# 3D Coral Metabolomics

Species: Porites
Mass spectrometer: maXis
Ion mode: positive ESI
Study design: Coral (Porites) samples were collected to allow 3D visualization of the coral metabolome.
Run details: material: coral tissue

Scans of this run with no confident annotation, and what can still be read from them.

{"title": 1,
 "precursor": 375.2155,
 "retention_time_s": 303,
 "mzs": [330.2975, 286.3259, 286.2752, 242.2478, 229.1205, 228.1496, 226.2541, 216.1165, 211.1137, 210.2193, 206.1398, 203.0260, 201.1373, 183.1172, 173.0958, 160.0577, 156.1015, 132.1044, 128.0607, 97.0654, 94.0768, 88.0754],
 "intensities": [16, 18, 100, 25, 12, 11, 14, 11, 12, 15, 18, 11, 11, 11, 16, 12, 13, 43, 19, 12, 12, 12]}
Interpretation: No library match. No formula scored well. Small ions: 88.0754 C4H10NO+.

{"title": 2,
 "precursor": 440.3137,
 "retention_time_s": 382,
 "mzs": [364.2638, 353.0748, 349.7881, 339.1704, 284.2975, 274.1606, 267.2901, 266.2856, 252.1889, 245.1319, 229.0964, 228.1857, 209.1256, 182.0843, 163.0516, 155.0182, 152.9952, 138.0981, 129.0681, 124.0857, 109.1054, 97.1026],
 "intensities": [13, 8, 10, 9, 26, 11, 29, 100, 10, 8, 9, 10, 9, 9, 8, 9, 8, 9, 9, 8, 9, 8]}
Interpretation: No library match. No formula scored well.

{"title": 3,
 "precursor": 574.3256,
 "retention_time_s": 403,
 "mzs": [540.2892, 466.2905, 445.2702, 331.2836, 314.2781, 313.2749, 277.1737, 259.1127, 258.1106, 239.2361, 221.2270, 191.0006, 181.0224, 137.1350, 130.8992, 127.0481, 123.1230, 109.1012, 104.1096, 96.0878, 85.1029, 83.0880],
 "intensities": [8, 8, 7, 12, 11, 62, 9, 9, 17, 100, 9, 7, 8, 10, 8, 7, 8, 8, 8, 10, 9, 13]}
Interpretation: Likely the lipid SQMG 16:0 (C25H48O11S, [M+NH4]+).
Annotated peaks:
109.1012: C8H13+
191.0006: C6H7O5S+
221.2270: C16H29+
239.2361: C16H31O+
258.1106: C15H16NO3+
259.1127: C19H15O+
313.2749: C19H37O3+
331.2836: C19H39O4+

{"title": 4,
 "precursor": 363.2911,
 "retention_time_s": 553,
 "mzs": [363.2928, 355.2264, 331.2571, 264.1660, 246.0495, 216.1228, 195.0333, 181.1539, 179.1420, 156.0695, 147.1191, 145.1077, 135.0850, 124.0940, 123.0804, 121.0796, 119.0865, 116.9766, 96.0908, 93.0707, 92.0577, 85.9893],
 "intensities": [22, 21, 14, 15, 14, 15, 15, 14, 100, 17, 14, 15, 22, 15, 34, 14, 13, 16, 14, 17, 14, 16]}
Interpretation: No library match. No formula scored well. Small ions: 145.1077 C5H13N4O+, 119.0865 C9H11+, 93.0707 C7H9+.

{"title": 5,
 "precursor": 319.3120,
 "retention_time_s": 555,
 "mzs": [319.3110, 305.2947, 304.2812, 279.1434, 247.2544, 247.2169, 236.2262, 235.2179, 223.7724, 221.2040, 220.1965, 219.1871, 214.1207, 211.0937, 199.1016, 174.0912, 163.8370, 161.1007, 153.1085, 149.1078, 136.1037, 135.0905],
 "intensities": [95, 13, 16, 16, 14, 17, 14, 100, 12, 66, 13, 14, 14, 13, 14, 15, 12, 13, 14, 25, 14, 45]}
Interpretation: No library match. No formula scored well.

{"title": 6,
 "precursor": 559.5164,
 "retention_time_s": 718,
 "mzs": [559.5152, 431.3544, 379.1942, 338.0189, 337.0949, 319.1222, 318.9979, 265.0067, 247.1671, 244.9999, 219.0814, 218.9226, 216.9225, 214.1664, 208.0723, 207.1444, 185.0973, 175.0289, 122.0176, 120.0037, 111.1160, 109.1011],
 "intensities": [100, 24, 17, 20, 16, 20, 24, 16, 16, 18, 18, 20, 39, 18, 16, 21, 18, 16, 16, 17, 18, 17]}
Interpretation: Best ion formula, uncertain: C34H68N2NaO2+. Another ion of the same compound would help confirm this. Much of the strong signal is not assigned to this ion.

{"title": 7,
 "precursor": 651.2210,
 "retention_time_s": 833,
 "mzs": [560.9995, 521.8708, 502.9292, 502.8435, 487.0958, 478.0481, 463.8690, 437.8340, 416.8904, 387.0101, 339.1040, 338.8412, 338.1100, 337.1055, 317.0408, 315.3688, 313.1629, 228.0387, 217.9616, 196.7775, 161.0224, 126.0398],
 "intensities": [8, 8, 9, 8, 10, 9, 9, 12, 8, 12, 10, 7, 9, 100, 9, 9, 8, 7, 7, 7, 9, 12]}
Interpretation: Best ion formula, uncertain: C36H36NaO10+. Another ion of the same compound would help confirm this.
Annotated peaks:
161.0224: C9H5O3+
